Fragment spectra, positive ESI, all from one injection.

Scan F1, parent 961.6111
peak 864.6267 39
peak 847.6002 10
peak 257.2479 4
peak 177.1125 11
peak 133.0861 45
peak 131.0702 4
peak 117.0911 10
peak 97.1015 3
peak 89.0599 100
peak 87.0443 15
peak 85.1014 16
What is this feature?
Low-mass fragments fit 133.0861 C6H13O3+, 117.0911 C6H13O2+, 89.0599 C4H9O2+, 87.0443 C4H7O2+, 85.1014 C6H13+. Commonly read as 133.0861 (polyethylene glycol unit), 89.0599 (polyethylene glycol unit), though other structures fit. RT = 5.8 min

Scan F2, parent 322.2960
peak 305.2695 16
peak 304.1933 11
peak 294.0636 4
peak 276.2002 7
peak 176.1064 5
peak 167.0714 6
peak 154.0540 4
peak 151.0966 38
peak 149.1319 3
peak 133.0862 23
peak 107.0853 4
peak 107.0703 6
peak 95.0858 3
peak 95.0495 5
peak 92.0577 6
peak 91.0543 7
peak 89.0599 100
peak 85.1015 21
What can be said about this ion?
Tentatively 2-[2-(2-undecoxyethoxy)ethoxy]ethanol, CCCCCCCCCCCOCCOCCOCCO or a related isomer (C17H36O4, [M+NH4]+). RT = 4.9 min.
Peaks: 305.2695 = C17H37O4+ (loss of NH3); 151.0966 = C6H15O4+ (loss of C11H25N); 107.0703 = C4H11O3+; 95.0495 = C6H7O+; 91.0543 = C7H7+; 85.1015 = C6H13+
Possible structures for C17H36O4 [M+NH4]+ (probability): 2-[2-(2-undecoxyethoxy)ethoxy]ethanol, CCCCCCCCCCCOCCOCCOCCO, p=0.39; 2-[2-[2-(9-methyldecoxy)ethoxy]ethoxy]ethanol, CC(C)CCCCCCCCOCCOCCOCCO, p=0.07; other, p=0.54

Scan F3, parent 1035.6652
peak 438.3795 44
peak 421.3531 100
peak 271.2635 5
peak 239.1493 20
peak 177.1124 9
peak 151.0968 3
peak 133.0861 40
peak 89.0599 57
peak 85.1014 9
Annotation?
Low-mass fragments fit 133.0861 C6H13O3+, 89.0599 C4H9O2+, 85.1014 C6H13+. Commonly read as 133.0861 (polyethylene glycol unit), 89.0599 (polyethylene glycol unit), though other structures fit. RT = 6.0 min

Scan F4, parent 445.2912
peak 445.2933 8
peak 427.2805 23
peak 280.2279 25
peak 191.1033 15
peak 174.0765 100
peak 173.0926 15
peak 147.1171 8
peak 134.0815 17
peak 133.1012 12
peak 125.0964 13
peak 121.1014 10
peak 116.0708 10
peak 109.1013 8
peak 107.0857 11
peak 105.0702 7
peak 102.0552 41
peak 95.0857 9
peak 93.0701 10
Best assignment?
C22H41N2O7+; most likely C22H40N2O7 as [M+H]+. No structure assigned. RT = 4.8 min.
Peaks: 445.2933 = C22H41N2O7+ (precursor); 427.2805 = C22H39N2O6+ (loss of H2O); 280.2279 = C17H30NO2+ (loss of C5H11NO5); 191.1033 = C7H15N2O4+; 174.0765 = C7H12NO4+; 173.0926 = C7H13N2O3+; 147.1171 = C11H15+; 134.0815 = C5H12NO3+; 133.1012 = C10H13+; 125.0964 = C8H13O+; 121.1014 = C9H13+; 116.0708 = C5H10NO2+; 109.1013 = C8H13+; 107.0857 = C8H11+; 105.0702 = C8H9+; 102.0552 = C4H8NO2+; 95.0857 = C7H11+; 93.0701 = C7H9+

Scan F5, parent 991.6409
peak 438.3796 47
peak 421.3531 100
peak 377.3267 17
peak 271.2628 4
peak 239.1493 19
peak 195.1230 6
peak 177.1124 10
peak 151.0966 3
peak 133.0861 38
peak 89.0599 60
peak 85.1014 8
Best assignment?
Low-mass fragments fit 133.0861 C6H13O3+, 89.0599 C4H9O2+, 85.1014 C6H13+. Commonly read as 133.0861 (polyethylene glycol unit), 89.0599 (polyethylene glycol unit), though other structures fit. RT = 6.0 min

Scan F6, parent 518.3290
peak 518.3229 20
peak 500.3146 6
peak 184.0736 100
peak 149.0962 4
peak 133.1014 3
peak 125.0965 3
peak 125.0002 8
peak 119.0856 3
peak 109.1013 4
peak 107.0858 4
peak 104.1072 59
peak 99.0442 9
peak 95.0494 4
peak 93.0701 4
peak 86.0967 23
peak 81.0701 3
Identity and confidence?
Candidate ion formulas, none certain: C33H44NO4+ (90% of fragment height). Low-mass fragments fit 104.1072 C5H14NO+, 99.0442 C5H7O2+, 86.0967 C5H12N+. Commonly read as 104.1072 (choline), though other structures fit. RT = 4.7 min

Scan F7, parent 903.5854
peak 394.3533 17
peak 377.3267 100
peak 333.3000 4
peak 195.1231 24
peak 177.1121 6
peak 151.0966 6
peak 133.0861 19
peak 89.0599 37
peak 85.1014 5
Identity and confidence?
Low-mass fragments fit 151.0966 C6H15O4+, 133.0861 C6H13O3+, 89.0599 C4H9O2+, 85.1014 C6H13+. Commonly read as 133.0861 (polyethylene glycol unit), 89.0599 (polyethylene glycol unit), though other structures fit. RT = 5.9 min

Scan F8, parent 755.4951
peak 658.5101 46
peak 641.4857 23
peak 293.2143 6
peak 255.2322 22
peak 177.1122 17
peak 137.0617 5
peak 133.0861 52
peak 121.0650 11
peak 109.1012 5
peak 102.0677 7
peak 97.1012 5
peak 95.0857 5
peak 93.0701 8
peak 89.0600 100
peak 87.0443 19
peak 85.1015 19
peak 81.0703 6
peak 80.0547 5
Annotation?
Best ion formula, uncertain: C33H75N2O14S+. This ion alone may not settle the call. RT = 6.2 min.
Peaks: 255.2322 = C16H31O2+; 177.1122 = C8H17O4+; 133.0861 = C6H13O3+; 121.0650 = C8H9O+; 109.1012 = C8H13+; 97.1012 = C7H13+; 95.0857 = C7H11+; 93.0701 = C7H9+; 89.0600 = C4H9O2+; 87.0443 = C4H7O2+; 85.1015 = C6H13+; 81.0703 = C6H9+

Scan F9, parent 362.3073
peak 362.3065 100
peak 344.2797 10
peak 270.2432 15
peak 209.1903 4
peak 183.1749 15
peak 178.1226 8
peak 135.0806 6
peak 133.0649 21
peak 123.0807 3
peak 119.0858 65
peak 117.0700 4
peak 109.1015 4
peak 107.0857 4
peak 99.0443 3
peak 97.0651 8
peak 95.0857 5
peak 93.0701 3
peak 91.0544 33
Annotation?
Best ion formula, uncertain: C23H40NO2+. RT = 5.1 min.
Peaks: 362.3065 = C23H40NO2+ (precursor); 270.2432 = C16H32NO2+ (loss of C7H8); 209.1903 = C14H25O+ (loss of C9H15NO); 183.1749 = C12H23O+ (loss of C11H17NO); 178.1226 = C11H16NO+ (loss of C12H24O); 135.0806 = C9H11O+; 133.0649 = C9H9O+; 123.0807 = C8H11O+; 119.0858 = C9H11+; 117.0700 = C9H9+; 109.1015 = C8H13+; 107.0857 = C8H11+; 99.0443 = C5H7O2+; 97.0651 = C6H9O+; 95.0857 = C7H11+; 93.0701 = C7H9+; 91.0544 = C7H7+

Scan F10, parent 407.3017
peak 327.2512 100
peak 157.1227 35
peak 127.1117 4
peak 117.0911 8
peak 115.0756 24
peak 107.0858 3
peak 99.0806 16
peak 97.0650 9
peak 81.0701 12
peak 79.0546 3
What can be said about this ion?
The ion is C21H43O7+. This ion alone may not settle the call. RT = 4.9 min

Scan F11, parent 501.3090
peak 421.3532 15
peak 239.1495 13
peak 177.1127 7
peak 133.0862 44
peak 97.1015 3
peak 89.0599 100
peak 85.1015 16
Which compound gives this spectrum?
Tentatively CCCCCCCCCCCCCOCCOCCOCCOCCOCCOS(=O)(=O)O or a related isomer (C23H48O9S, [M+H]+). RT = 6.0 min.
Peaks: 421.3532 = C23H49O6+ (loss of SO3); 239.1495 = C10H23O6+; 177.1127 = C8H17O4+; 133.0862 = C6H13O3+; 89.0599 = C4H9O2+; 85.1015 = C6H13+
Possible structures for C23H48O9S [M+H]+ (probability): CCCCCCCCCCCCCOCCOCCOCCOCCOCCOS(=O)(=O)O, p=0.64; other, p=0.36

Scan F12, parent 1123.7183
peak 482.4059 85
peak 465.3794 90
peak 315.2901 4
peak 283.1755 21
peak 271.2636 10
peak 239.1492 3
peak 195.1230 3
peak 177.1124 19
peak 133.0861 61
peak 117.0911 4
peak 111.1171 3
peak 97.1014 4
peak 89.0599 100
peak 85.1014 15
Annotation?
Low-mass fragments fit 133.0861 C6H13O3+, 89.0599 C4H9O2+, 85.1014 C6H13+. Commonly read as 133.0861 (polyethylene glycol unit), 89.0599 (polyethylene glycol unit), though other structures fit. RT = 6.1 min

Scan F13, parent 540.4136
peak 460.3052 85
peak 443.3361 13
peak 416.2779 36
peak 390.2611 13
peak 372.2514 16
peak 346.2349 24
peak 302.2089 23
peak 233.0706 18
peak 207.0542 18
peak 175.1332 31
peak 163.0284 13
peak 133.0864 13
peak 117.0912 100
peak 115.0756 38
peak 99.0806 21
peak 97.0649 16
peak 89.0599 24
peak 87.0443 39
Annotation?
Low-mass fragments fit 133.0864 C6H13O3+, 117.0912 C6H13O2+, 115.0756 C6H11O2+, 99.0806 C6H11O+, 97.0649 C6H9O+, 89.0599 C4H9O2+, 87.0443 C4H7O2+. Commonly read as 89.0599 (polyethylene glycol unit), though other structures fit. RT = 6.0 min

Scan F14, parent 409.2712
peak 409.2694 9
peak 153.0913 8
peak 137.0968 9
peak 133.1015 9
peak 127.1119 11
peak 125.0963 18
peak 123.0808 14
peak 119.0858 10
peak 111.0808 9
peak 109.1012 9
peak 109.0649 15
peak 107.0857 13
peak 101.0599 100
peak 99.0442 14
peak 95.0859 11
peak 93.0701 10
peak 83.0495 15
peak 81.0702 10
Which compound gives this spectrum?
Low-mass fragments fit 153.0913 C9H13O2+, 137.0968 C9H13O+, 133.1015 C10H13+, 127.1119 C8H15O+, 125.0963 C8H13O+, 123.0808 C8H11O+, 119.0858 C9H11+, 111.0808 C7H11O+, 109.1012 C8H13+, 109.0649 C7H9O+, 107.0857 C8H11+, 101.0599 C5H9O2+, 99.0442 C5H7O2+, 95.0859 C7H11+, 93.0701 C7H9+, 83.0495 C5H7O+, 81.0702 C6H9+. RT = 4.4 min

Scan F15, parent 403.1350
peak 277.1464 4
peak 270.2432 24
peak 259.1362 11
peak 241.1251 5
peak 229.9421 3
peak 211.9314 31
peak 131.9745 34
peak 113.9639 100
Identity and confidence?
Probably not a sample metabolite as such: iron adduct ion, FeC16H31N2O4S+. This scan alone may not settle the call. RT = 4.4 min

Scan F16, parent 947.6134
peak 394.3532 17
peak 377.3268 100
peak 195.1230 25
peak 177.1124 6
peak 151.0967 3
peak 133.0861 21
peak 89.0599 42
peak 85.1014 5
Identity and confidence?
Low-mass fragments fit 133.0861 C6H13O3+, 89.0599 C4H9O2+, 85.1014 C6H13+. Commonly read as 133.0861 (polyethylene glycol unit), 89.0599 (polyethylene glycol unit), though other structures fit. RT = 5.9 min

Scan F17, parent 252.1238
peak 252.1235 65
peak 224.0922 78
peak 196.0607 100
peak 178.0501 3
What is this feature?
Likely CCOC(=O)c1cc(C(=O)OCC)c(C)nc1C (C13H17NO4, [M+H]+). RT = 4.8 min.
Peaks: 252.1235 = C13H18NO4+ (precursor); 224.0922 = C11H14NO4+ (loss of C2H4); 196.0607 = C9H10NO4+ (loss of C4H8)
Possible structures for C13H17NO4 [M+H]+ (probability): CCOC(=O)c1cc(C(=O)OCC)c(C)nc1C, p=0.73; diethyl 2-ethylpyridine-3,5-dicarboxylate, CCOC(=O)c1cnc(CC)c(C(=O)OCC)c1, p=0.08; other, p=0.19

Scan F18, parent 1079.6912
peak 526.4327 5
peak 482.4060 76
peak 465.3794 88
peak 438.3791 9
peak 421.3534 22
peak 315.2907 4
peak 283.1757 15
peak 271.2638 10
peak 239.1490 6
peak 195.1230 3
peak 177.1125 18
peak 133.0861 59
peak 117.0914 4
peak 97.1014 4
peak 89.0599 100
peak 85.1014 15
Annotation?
Low-mass fragments fit 133.0861 C6H13O3+, 89.0599 C4H9O2+, 85.1014 C6H13+. Commonly read as 133.0861 (polyethylene glycol unit), 89.0599 (polyethylene glycol unit), though other structures fit. RT = 6.1 min

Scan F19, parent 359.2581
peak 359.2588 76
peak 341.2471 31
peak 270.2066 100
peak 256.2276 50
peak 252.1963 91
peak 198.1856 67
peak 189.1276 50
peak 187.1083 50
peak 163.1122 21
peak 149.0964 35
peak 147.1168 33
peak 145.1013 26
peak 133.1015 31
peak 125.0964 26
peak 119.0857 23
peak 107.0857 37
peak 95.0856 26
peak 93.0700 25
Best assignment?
Best ion formula, uncertain: C23H35O3+. This scan alone may not settle the call. RT = 4.5 min.
Peaks: 359.2588 = C23H35O3+ (precursor); 341.2471 = C23H33O2+ (loss of H2O); 189.1276 = C13H17O+ (loss of C10H18O2); 163.1122 = C11H15O+ (loss of C12H20O2); 149.0964 = C10H13O+; 147.1168 = C11H15+; 145.1013 = C11H13+; 133.1015 = C10H13+; 125.0964 = C8H13O+; 119.0857 = C9H11+; 107.0857 = C8H11+; 95.0856 = C7H11+; 93.0700 = C7H9+

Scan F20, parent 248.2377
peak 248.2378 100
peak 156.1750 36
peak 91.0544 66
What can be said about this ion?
Tentatively Benzyl-dimethyl-octylammonium, CCCCCCCC[N+](C)(C)Cc1ccccc1 (C17H30N, [M]+). RT = 5.0 min.
Peaks: 248.2378 = C17H30N+ (precursor); 156.1750 = C10H22N+ (loss of C7H8); 91.0544 = C7H7+ (loss of C10H23N)
Possible structures for C17H30N [M]+ (probability): Benzyl-dimethyl-octylammonium, CCCCCCCC[N+](C)(C)Cc1ccccc1, p=0.64; other, p=0.36

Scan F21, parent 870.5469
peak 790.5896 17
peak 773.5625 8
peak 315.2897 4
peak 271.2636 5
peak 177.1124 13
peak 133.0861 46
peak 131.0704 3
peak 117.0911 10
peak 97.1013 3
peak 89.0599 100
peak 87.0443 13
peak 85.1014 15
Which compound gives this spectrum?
Neutral losses: SO3 to 790.5896. Low-mass fragments fit 133.0861 C6H13O3+, 117.0911 C6H13O2+, 89.0599 C4H9O2+, 87.0443 C4H7O2+, 85.1014 C6H13+. Commonly read as 133.0861 (polyethylene glycol unit), 89.0599 (polyethylene glycol unit), though other structures fit. RT = 6.4 min

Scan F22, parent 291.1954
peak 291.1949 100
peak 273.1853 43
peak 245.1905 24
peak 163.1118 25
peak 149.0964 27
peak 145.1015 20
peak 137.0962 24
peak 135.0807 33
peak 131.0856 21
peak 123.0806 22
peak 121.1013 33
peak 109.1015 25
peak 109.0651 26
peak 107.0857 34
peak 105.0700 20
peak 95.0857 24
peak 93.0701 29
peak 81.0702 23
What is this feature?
The ion is C18H27O3+. This scan alone may not settle the call. RT = 4.7 min.
Peaks: 291.1949 = C18H27O3+ (precursor); 273.1853 = C18H25O2+ (loss of H2O); 245.1905 = C17H25O+ (loss of CH2O2); 163.1118 = C11H15O+ (loss of C7H12O2); 149.0964 = C10H13O+ (loss of C8H14O2); 145.1015 = C11H13+ (loss of C7H14O3); 137.0962 = C9H13O+ (loss of C9H14O2); 135.0807 = C9H11O+ (loss of C9H16O2); 131.0856 = C10H11+ (loss of C8H16O3); 123.0806 = C8H11O+ (loss of C10H16O2); 121.1013 = C9H13+ (loss of C9H14O3); 109.1015 = C8H13+ (loss of C10H14O3); 109.0651 = C7H9O+ (loss of C11H18O2); 107.0857 = C8H11+ (loss of C10H16O3); 105.0700 = C8H9+ (loss of C10H18O3); 95.0857 = C7H11+ (loss of C11H16O3); 93.0701 = C7H9+ (loss of C11H18O3); 81.0702 = C6H9+

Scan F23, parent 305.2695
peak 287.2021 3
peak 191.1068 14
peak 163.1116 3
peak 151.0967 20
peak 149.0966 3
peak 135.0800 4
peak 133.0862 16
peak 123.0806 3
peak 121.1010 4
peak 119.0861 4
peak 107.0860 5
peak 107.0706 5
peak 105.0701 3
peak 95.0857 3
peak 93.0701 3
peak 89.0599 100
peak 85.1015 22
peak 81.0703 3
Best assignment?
Tentatively 2-[2-(2-undecoxyethoxy)ethoxy]ethanol, CCCCCCCCCCCOCCOCCOCCO or a related isomer (C17H36O4, [M+H]+). RT = 4.9 min.
Peaks: 151.0967 = C6H15O4+ (loss of C11H22); 107.0860 = C8H11+ (loss of C9H26O4); 107.0706 = C4H11O3+ (loss of C13H26O); 85.1015 = C6H13+
Possible structures for C17H36O4 [M+H]+ (probability): 2-[2-(2-undecoxyethoxy)ethoxy]ethanol, CCCCCCCCCCCOCCOCCOCCO, p=0.39; 2-[2-[2-(8-methyldecoxy)ethoxy]ethoxy]ethanol, CCC(C)CCCCCCCOCCOCCOCCO, p=0.03; other, p=0.58

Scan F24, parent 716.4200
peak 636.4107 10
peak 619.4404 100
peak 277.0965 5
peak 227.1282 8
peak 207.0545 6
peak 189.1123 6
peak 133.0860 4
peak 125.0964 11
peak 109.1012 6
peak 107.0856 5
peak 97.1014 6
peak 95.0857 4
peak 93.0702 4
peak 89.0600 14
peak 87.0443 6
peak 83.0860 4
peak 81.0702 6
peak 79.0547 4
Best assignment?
Low-mass fragments fit 125.0964 C8H13O+, 109.1012 C8H13+, 97.1014 C7H13+, 89.0600 C4H9O2+, 87.0443 C4H7O2+, 81.0702 C6H9+. RT = 6.3 min

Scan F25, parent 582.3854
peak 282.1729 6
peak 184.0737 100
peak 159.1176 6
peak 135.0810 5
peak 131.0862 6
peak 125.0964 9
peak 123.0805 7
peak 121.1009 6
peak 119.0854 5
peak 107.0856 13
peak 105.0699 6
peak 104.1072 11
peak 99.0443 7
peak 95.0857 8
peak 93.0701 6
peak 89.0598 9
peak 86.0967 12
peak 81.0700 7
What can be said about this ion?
Low-mass fragments fit 159.1176 C12H15+, 135.0810 C9H11O+, 131.0862 C10H11+, 125.0964 C8H13O+, 123.0805 C8H11O+, 121.1009 C9H13+, 119.0854 C9H11+, 107.0856 C8H11+, 105.0699 C8H9+, 104.1072 C5H14NO+, 99.0443 C5H7O2+, 95.0857 C7H11+, 93.0701 C7H9+, 89.0598 C4H9O2+, 86.0967 C5H12N+, 81.0700 C6H9+. RT = 4.4 min

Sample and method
Species named by the depositors: Homo sapiens
MS platform: Q Exactive
Sample: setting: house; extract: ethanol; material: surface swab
Dataset: Homechem LCMS data
Keywords: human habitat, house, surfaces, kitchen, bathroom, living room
